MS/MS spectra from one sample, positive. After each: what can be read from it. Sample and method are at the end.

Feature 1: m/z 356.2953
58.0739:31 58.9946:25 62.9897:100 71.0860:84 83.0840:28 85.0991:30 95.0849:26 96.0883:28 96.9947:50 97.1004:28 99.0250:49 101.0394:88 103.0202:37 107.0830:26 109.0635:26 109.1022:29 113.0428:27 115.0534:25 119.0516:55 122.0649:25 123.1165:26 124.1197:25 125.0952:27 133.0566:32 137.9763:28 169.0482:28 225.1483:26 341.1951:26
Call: Small ions: 123.1165 C9H15+, 115.0534 C9H7+, 97.1004 C7H13+, 95.0849 C7H11+, 83.0840 C6H11+. No formula scored well. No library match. Observed at 37.4 min.

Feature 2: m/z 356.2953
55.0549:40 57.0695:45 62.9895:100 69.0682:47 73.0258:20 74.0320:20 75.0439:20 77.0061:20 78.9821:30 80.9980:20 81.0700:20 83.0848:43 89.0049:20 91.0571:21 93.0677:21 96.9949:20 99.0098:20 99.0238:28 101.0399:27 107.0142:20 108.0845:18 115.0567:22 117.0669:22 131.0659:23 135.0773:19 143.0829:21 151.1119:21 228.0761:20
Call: Small ions: 83.0848 C6H11+, 81.0700 C6H9+, 75.0439 C3H7O2+, 57.0695 C4H9+. No formula scored well. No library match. Observed at 37.4 min.

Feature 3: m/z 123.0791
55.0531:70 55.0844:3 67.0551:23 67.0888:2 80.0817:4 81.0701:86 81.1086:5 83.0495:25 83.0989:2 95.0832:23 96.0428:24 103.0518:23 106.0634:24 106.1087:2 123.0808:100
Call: Ion formula C8H11O+; adduct and structure open. A better scan would help confirm this. Estimated probability 0.92. Observed at 37.4 min.
Assigned peaks: 55.0531 = C4H7+ loss of C4H4O; 81.0701 = C6H9+ loss of C2H2O; 83.0495 = C5H7O+ loss of C3H4; 123.0808 = C8H11O+ precursor

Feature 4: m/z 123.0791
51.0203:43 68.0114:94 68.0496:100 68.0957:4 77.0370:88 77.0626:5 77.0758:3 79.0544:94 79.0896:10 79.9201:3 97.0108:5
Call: Likely formula C8H10O ([M+H]+, ion C8H11O+). Much of the strong signal is not assigned to this ion. Observed at 37.4 min.

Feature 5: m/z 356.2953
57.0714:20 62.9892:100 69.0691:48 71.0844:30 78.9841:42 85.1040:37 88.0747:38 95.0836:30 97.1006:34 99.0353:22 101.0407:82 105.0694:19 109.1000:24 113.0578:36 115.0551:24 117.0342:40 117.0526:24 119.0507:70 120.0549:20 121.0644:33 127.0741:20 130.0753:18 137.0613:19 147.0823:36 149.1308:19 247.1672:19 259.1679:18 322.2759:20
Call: Formula candidates: C21H42NOS+ (score 0.60, explains 56%). Top candidate: [M+H]+ of C21H41NOS. Assuming C21H42NOS+: assigned ions: 149.1308 C11H17+, 147.0823 C7H15OS+, 121.0644 C8H9O+, 119.0507 C5H11OS+, 109.1000 C8H13+, 105.0694 C8H9+, 101.0407 C5H9S+, 97.1006 C7H13+, 88.0747 C4H10NO+, 71.0844 C5H11+, 69.0691 C5H9+, 62.9892 CH3OS+. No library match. Observed at 37.4 min.

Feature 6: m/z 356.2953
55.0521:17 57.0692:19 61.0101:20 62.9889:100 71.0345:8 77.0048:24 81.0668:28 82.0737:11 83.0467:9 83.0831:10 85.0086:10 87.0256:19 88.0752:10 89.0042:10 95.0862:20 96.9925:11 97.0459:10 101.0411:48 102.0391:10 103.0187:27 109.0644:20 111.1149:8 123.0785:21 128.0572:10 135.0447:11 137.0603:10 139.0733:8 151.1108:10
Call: Formula candidates: C21H42NOS+ (score 0.56, explains 53%). Top candidate: [M+H]+ of C21H41NOS. Assuming C21H42NOS+: fragments: 151.1108 C10H15O+, 123.0785 C8H11O+, 111.1149 C8H15+, 109.0644 C7H9O+, 101.0411 C5H9S+, 89.0042 C3H5OS+, 88.0752 C4H10NO+, 87.0256 C4H7S+, 77.0048 C2H5OS+, 62.9889 CH3OS+, 61.0101 C2H5S+, 57.0692 C4H9+. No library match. Observed at 37.5 min.

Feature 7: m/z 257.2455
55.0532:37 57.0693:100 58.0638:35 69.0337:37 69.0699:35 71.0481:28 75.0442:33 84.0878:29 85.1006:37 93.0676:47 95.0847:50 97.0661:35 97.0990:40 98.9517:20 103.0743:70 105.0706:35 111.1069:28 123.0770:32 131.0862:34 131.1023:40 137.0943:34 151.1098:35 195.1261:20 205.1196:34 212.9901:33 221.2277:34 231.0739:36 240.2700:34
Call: Ion formula C16H33O2+; adduct and structure open. Observed at 37.6 min.

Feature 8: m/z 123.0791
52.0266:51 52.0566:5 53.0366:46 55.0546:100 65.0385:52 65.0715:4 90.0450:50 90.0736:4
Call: Best ion formula, uncertain: C8H11O+. Estimated probability 0.79. Observed at 37.6 min.
Ranked candidates for C8H10O [M+H]+: 2-prop-2-ynylcyclopent-3-en-1-ol, C#CCC1C=CCC1O 0.10; 2-methylhept-2-en-6-ynal, C#CCCC=C(C)C=O 0.05; 2,4-dimethylphenol, Cc1ccc(O)c(C)c1 0.04; other 0.81
Assigned peaks: 55.0546 = C4H7+ loss of C4H4O; 65.0385 = C5H5+ loss of C3H6O; 90.0450 = C7H6+•

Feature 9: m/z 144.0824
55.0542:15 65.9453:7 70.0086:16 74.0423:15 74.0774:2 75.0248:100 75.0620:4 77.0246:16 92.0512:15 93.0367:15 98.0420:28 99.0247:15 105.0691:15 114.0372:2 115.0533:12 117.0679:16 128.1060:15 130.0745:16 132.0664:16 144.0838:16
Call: Precursor loses C2H7N to 99.0247. Small ions: 55.0542 C4H7+. Formula candidates: C7H14NS+ (score 0.25, explains 36%). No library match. Observed at 37.7 min.

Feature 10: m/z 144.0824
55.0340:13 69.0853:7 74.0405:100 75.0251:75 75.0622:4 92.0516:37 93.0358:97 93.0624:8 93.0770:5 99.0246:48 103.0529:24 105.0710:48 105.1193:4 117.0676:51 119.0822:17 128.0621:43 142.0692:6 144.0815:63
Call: Best ion formula, uncertain: C7H14NS+. A better scan would help confirm this. Much of the strong signal is not assigned to this ion. Observed at 37.8 min.

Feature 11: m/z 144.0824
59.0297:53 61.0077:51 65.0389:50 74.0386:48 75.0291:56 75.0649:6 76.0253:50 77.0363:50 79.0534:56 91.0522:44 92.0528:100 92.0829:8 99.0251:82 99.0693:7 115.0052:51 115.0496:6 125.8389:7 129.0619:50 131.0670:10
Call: Best ion formula, uncertain: C7H14NS+. A better scan would help confirm this. Observed at 37.9 min.

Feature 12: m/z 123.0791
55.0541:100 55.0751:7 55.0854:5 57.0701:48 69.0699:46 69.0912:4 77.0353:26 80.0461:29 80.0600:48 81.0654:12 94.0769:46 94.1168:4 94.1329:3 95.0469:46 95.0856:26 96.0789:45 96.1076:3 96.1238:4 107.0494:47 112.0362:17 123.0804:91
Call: Best ion formula, uncertain: C8H11O+. Observed at 37.9 min.

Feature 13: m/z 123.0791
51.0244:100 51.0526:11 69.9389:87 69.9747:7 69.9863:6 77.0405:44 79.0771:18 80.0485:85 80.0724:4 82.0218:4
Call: Best ion formula, uncertain: C8H11O+. Much of the strong signal is not assigned to this ion. Observed at 37.9 min.

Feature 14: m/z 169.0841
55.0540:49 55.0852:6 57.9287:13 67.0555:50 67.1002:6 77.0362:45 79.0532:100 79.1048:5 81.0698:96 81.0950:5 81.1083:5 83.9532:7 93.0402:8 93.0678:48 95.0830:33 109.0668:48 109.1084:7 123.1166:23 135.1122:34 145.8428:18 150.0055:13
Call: Likely formula C9H12O3 ([M+H]+, ion C9H13O3+). Observed at 37.9 min.

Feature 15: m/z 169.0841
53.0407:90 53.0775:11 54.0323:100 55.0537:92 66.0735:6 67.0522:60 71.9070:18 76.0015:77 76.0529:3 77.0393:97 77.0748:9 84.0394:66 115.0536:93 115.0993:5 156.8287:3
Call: Ion formula C9H13O3+; adduct and structure open. A better scan would help confirm this. Observed at 38.0 min.

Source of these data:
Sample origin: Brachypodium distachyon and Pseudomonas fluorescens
Acquired on: 6520 Quadrupole Time-of-Flight LC/MS
This injection: strain: Bd21 and SBW25; material: plant growth solution
Project: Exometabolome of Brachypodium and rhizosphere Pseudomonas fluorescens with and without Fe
